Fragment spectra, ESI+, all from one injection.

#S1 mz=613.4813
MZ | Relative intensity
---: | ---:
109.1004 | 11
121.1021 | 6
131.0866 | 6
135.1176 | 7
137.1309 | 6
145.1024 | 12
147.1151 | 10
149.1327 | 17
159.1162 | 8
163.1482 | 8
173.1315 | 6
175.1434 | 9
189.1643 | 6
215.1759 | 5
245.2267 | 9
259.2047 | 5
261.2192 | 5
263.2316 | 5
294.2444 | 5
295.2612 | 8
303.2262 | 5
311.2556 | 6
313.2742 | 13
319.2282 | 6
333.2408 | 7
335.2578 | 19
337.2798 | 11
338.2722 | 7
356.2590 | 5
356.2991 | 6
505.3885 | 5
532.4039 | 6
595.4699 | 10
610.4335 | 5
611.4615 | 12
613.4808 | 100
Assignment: Best ion formula, uncertain: C39H65O5+. Eluted at 11.7 min.

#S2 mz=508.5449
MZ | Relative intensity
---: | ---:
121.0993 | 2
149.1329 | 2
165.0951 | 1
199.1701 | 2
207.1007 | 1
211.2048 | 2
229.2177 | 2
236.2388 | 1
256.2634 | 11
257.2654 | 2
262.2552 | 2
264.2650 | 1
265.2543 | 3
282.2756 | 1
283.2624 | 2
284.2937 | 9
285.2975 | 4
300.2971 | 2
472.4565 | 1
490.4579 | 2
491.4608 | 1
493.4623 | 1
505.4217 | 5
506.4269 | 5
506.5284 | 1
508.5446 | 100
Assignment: Best ion formula, uncertain: C34H70NO+. Eluted at 12.2 min.

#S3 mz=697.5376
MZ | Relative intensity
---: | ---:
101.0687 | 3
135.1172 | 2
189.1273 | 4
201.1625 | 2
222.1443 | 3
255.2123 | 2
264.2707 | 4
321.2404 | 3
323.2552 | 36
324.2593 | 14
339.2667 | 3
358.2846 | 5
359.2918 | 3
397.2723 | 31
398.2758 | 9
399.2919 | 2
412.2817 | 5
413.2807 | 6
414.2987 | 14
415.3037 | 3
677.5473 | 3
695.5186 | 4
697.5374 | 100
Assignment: Best ion formula, uncertain: C42H74NaO6+. Eluted at 11.9 min.
Peaks: m/z 697.5374 precursor; m/z 397.2723 C24H38NaO3+; m/z 359.2918 C22H40NaO2+; m/z 323.2552 C18H36NaO3+; m/z 189.1273 C13H17O+; m/z 135.1172 C10H15+
Structure candidates for C42H74O6 [M+Na]+, most likely first: 0.11 CCCCCCC(O)CCCCCCCCCCC(=O)OC1CCC2(C)C(CCC3C2CC(O)C2(C)C(C(C)CCC(=O)O)CCC32)C1 (in silico); 0.89 something else

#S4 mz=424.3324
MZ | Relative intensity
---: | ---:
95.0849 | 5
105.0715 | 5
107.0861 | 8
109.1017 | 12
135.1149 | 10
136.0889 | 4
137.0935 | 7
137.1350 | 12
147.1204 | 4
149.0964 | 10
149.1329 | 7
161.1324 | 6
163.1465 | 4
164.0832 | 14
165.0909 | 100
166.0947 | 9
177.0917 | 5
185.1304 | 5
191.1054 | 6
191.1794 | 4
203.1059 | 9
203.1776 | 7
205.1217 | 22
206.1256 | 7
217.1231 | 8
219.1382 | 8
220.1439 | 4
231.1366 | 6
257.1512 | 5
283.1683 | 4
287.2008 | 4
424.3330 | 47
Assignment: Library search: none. No confident formula. By mass alone: 161.1324 C12H17+, 149.1329 C11H17+, 149.0964 C10H13O+, 109.1017 C8H13+, 107.0861 C8H11+. Eluted at 11.6 min.

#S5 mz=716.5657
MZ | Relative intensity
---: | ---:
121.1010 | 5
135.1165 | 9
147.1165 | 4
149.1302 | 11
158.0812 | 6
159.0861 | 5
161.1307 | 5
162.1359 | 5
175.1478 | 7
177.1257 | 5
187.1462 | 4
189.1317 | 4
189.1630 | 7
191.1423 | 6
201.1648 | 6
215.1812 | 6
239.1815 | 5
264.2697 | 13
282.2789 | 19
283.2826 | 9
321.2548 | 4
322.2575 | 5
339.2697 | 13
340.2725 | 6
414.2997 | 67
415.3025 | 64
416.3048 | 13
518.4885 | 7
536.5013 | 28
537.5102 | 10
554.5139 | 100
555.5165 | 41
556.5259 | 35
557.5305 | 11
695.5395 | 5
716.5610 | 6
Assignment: C40H78NO9+; most likely C40H77NO9 as [M+H]+. No structure assigned. Eluted at 11.6 min.
Peaks: m/z 716.5610 precursor; m/z 556.5259 C34H70NO4+; m/z 554.5139 C34H68NO4+; m/z 536.5013 C34H66NO3+; m/z 415.3025 C23H43O6+; m/z 339.2697 C24H35O+; m/z 322.2575 C16H36NO5+; m/z 282.2789 C18H36NO+; m/z 264.2697 C18H34N+; m/z 201.1648 C15H21+; m/z 191.1423 C13H19O+; m/z 189.1630 C14H21+; m/z 175.1478 C13H19+; m/z 158.0812 C7H12NO3+; m/z 147.1165 C11H15+; m/z 135.1165 C10H15+; m/z 121.1010 C9H13+

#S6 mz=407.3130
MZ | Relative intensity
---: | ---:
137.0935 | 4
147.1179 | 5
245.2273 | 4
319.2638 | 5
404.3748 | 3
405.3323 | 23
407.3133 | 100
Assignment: Best ion formula, uncertain: C25H43O4+. May be an in-source fragment. Eluted at 11.6 min.

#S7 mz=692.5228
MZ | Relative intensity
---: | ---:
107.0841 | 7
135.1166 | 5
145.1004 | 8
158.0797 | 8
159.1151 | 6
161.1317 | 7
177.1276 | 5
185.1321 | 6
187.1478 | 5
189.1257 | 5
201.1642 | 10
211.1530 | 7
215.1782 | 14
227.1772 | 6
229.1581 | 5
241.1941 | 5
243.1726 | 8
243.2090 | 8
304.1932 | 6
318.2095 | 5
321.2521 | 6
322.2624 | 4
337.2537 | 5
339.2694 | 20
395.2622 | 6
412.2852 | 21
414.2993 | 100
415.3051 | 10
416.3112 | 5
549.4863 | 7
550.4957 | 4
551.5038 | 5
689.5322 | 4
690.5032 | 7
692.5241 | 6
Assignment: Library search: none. No confident formula. By mass alone: 161.1317 C12H17+, 145.1004 C11H13+, 135.1166 C10H15+. Eluted at 11.6 min.

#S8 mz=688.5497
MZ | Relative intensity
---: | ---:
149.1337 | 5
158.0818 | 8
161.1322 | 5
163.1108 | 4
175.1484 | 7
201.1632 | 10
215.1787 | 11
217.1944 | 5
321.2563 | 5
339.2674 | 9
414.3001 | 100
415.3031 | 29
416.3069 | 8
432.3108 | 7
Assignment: Tentatively CCCCCCCCCCCCCCCC(=O)OC1CCC2(C)C(CCC3C2CC(O)C2(C)C(C(C)CCC(=O)NCC(=O)O)CCC32)C1 or a related isomer (C42H73NO6, [M+H]+). Likely class: Steroids and steroid derivatives. Eluted at 11.9 min.
Peaks: m/z 432.3108 C26H42NO4+; m/z 414.3001 C26H40NO3+; m/z 339.2674 C24H35O+; m/z 321.2563 C24H33+; m/z 217.1944 C16H25+; m/z 215.1787 C16H23+; m/z 201.1632 C15H21+; m/z 175.1484 C13H19+; m/z 163.1108 C11H15O+; m/z 161.1322 C12H17+; m/z 158.0818 C7H12NO3+
Structure candidates for C42H73NO6 [M+H]+, most likely first: 0.20 CCCCCCCCCCCCCCCC(=O)OC1CCC2(C)C(CCC3C2CC(O)C2(C)C(C(C)CCC(=O)NCC(=O)O)CCC32)C1; 0.07 CCCCCCCCCCCCCCCC(=O)OC1CC2C(CCC3CC(O)CCC32C)C2CCC(C(C)CCC(=O)NCC(=O)O)C12C (in silico); 0.03 CCCCCCCCCCCCCCCC(=O)OC1CC2CC(O)CCC2(C)C2CCC3(C)C(C(C)CCC(=O)NCC(=O)O)CCC3C12 (in silico); 0.70 something else

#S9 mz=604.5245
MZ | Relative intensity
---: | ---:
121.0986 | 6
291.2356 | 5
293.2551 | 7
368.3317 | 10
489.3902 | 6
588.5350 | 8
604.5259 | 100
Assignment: The ion is C36H71NNaO4+. This ion alone may not settle the call. Eluted at 11.9 min.

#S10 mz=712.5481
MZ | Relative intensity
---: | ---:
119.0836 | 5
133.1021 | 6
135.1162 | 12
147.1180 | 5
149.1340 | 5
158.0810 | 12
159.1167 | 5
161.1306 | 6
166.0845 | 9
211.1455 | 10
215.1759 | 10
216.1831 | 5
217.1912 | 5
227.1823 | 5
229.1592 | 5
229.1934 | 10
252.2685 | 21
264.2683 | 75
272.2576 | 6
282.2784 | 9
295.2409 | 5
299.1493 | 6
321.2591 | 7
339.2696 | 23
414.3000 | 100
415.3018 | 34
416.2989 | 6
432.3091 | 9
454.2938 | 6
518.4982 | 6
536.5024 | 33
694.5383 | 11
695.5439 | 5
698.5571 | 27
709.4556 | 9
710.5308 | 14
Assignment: Best ion formula, uncertain: C44H74NO6+. Eluted at 11.9 min.
Peaks: m/z 694.5383 C44H72NO5+; m/z 536.5024 C34H66NO3+; m/z 454.2938 C28H40NO4+; m/z 432.3091 C26H42NO4+; m/z 416.2989 C22H42NO6+; m/z 414.3000 C26H40NO3+; m/z 339.2696 C24H35O+; m/z 321.2591 C24H33+; m/z 299.1493 C15H23O6+; m/z 295.2409 C22H31+; m/z 282.2784 C18H36NO+; m/z 272.2576 C16H34NO2+; m/z 264.2683 C18H34N+; m/z 252.2685 C17H34N+; m/z 229.1934 C17H25+; m/z 229.1592 C16H21O+; m/z 159.1167 C12H15+; m/z 158.0810 C7H12NO3+; m/z 135.1162 C10H15+
Structure candidates for C44H73NO6 [M+H]+, most likely first: 0.40 CCCCCC=CCC=CCCCCCCCC(=O)OC1CCC2(C)C(CCC3C2CC(O)C2(C)C(C(C)CCC(=O)NCC(=O)O)CCC32)C1; 0.60 something else

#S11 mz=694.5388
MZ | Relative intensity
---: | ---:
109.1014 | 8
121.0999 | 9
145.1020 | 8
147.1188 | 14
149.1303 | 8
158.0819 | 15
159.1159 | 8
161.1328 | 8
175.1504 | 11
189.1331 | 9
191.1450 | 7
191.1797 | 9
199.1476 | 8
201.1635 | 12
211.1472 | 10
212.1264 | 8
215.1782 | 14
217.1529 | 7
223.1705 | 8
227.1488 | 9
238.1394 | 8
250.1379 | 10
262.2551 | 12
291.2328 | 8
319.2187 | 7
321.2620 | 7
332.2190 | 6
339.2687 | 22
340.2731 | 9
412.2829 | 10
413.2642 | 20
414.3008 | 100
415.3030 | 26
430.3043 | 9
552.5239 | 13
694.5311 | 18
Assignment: Best ion formula, uncertain: C44H72NO5+. Eluted at 11.7 min.
Peaks: m/z 552.5239 C39H68O+•; m/z 414.3008 C26H40NO3+; m/z 412.2829 C26H38NO3+; m/z 339.2687 C24H35O+; m/z 321.2620 C17H37O5+; m/z 291.2328 C19H31O2+; m/z 215.1782 C16H23+; m/z 211.1472 C16H19+; m/z 201.1635 C15H21+; m/z 199.1476 C15H19+; m/z 191.1797 C14H23+; m/z 161.1328 C12H17+; m/z 159.1159 C12H15+; m/z 158.0819 C7H12NO3+; m/z 145.1020 C11H13+; m/z 109.1014 C8H13+

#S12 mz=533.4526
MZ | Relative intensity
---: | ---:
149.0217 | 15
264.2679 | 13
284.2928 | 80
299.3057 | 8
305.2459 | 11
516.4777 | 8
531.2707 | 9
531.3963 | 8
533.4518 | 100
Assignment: Best ion formula, uncertain: C32H62NaO4+. This ion alone may not settle the call. Eluted at 12.1 min.

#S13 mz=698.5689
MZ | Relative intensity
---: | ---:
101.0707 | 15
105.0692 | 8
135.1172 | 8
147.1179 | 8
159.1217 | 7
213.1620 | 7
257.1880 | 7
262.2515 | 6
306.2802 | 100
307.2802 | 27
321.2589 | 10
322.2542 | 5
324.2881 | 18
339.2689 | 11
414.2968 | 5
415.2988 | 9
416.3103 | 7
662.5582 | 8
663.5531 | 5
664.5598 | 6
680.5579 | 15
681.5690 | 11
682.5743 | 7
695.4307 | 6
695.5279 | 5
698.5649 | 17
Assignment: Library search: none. No confident formula. Neutral losses: H2O to 680.5579. By mass alone: 135.1172 C10H15+, 105.0692 C8H9+, 101.0707 C4H9N2O+. Eluted at 11.7 min.

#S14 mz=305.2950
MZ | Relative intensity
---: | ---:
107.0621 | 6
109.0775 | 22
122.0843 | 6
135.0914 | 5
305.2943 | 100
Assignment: Best ion formula, uncertain: C20H37N2+. Eluted at 11.8 min.

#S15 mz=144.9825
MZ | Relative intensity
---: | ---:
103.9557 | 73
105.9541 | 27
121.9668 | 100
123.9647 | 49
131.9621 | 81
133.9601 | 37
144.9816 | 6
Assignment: Likely inorganic or metal-containing ion. Eluted at 12.0 min.

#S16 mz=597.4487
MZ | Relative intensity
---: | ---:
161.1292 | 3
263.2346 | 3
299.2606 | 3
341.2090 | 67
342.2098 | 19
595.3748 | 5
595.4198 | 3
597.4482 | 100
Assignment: Best ion formula, uncertain: C36H62NaO5+. Eluted at 12.0 min.
Peaks: m/z 597.4482 precursor; m/z 341.2090 C20H30NaO3+; m/z 263.2346 C16H32NaO+

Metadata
Organism: Homo sapiens
Instrument: maXis
Study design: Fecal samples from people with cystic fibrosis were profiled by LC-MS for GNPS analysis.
Sample: clinical group: cystic fibrosis; material: feces
Study: CF Fecal study
